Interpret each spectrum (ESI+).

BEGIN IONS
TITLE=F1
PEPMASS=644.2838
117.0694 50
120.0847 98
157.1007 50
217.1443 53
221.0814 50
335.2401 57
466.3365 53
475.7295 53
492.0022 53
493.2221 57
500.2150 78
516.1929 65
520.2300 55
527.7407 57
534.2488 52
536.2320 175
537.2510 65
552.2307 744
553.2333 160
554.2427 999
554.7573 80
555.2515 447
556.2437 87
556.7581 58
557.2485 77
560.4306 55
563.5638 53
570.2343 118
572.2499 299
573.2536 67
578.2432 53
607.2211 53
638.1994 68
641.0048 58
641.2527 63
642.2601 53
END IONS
Fragments with one fitting formula: 157.1007 C12H13+, 117.0694 C9H9+. RT 5.5 min.

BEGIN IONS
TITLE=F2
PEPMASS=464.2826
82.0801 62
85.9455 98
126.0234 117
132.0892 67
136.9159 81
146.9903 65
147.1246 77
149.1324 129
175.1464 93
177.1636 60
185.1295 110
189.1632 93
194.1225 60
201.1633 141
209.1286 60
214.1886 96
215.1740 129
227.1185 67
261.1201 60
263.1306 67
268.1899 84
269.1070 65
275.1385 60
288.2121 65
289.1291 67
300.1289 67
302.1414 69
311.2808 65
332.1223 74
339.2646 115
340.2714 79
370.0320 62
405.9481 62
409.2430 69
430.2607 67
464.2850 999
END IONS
The ion is C26H42NO4S+. A better scan would help confirm this. RT 6.2 min.

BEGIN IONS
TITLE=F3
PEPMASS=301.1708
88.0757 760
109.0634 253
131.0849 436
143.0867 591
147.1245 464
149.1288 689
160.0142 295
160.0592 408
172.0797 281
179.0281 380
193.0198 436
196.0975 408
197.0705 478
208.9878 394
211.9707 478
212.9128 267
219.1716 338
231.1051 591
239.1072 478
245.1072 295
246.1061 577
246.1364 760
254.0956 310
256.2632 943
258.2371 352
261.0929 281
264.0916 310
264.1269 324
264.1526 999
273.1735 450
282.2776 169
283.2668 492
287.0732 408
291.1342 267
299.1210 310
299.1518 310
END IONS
Precursor loses C4H8 to 245.1072. Fragments with one fitting formula: 147.1245 C5H15N4O+, 143.0867 C11H11+, 88.0757 C4H10NO+. RT 7.1 min.

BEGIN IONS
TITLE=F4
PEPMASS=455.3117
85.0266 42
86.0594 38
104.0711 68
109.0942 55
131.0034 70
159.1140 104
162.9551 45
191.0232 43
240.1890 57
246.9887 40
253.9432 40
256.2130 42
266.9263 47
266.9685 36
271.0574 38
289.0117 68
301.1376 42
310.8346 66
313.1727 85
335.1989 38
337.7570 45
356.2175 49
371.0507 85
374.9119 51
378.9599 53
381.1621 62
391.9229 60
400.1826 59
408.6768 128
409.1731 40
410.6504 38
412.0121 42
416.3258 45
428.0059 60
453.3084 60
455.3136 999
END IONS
Ion formula probably C27H44NaO4+. This ion alone may not settle the call. RT 7.8 min.

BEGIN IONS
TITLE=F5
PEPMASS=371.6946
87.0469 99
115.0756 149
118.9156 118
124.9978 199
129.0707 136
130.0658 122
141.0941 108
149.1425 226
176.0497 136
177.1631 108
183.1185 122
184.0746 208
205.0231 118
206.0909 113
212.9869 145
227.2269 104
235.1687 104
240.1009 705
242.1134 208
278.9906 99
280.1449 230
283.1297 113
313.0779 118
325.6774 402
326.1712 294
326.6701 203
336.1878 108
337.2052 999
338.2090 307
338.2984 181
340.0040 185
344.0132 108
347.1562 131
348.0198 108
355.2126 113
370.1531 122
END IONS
Fragments with one fitting formula: 130.0658 C9H8N+, 129.0707 C10H9+. RT 7.9 min.

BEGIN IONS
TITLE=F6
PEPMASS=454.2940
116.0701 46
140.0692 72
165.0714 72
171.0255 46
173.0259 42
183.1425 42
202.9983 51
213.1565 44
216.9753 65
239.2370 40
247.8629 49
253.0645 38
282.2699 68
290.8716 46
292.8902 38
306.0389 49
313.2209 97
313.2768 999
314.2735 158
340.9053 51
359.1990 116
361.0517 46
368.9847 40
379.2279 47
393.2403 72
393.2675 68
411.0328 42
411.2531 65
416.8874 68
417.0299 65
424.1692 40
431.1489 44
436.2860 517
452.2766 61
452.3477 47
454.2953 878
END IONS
The ion is C21H45NO7P+. A better scan would help confirm this. RT 8.2 min.

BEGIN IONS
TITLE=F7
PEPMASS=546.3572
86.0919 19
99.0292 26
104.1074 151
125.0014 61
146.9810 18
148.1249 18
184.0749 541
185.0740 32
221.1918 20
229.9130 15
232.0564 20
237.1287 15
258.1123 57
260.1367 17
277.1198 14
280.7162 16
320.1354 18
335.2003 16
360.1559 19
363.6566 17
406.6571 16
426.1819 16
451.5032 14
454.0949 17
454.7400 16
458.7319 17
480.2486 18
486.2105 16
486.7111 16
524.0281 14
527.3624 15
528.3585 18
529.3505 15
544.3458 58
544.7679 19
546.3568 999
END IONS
Tentatively the lipid LPC 20:3 (C28H52NO7P, [M+H]+). Confidence 0.55. RT 8.3 min.
Peak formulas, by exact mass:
  546.3568: C28H53NO7P+ (precursor)
  258.1123: C15H16NO3+
  184.0749: C12H10NO+
  104.1074: C5H14NO+

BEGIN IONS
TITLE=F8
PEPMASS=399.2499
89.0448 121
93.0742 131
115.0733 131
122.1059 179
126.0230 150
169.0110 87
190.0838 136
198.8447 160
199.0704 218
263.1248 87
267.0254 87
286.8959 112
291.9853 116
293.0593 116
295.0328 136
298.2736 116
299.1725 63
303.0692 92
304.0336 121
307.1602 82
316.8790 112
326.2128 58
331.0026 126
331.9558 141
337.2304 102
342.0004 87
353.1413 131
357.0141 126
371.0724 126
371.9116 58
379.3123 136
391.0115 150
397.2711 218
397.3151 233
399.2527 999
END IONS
Ion formula probably C18H40O7P+. A better scan would help confirm this. Much of the strong signal is not assigned to this ion. RT 8.5 min.

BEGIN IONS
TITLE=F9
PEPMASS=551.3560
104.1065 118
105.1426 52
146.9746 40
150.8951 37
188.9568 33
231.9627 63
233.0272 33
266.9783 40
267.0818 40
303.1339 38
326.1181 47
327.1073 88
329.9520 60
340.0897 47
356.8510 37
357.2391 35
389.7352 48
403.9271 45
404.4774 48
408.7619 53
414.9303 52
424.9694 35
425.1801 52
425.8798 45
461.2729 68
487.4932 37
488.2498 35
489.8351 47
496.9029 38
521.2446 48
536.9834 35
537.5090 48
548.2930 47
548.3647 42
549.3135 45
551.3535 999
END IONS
Ion formula probably C29H52NaO8+. This ion alone may not settle the call. RT 9.0 min.

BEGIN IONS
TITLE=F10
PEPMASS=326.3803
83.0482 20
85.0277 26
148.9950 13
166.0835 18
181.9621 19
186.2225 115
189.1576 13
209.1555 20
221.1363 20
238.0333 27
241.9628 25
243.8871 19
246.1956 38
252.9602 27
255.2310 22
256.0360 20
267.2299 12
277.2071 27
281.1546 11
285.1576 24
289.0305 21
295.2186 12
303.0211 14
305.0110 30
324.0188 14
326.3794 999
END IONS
Ion formula probably C22H48N+. A better scan would help confirm this. RT 9.4 min.

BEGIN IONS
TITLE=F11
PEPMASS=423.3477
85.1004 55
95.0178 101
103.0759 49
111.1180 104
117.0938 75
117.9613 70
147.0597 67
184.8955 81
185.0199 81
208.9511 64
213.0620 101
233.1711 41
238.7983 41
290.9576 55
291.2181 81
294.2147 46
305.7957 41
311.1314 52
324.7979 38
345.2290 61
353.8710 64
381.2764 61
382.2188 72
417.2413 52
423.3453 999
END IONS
Ion formula probably C24H48NaO4+. This ion alone may not settle the call. RT 11.0 min.

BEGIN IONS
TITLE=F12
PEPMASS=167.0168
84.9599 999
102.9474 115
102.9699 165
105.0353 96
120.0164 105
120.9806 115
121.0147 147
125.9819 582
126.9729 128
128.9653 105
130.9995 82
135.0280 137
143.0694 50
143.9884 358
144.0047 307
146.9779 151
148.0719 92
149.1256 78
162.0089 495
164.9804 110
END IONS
Likely inorganic or metal-containing ion. A better scan would help confirm this. Confidence 0.74. RT 14.8 min.

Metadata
Species: Mus musculus
MS platform: maXis
Title: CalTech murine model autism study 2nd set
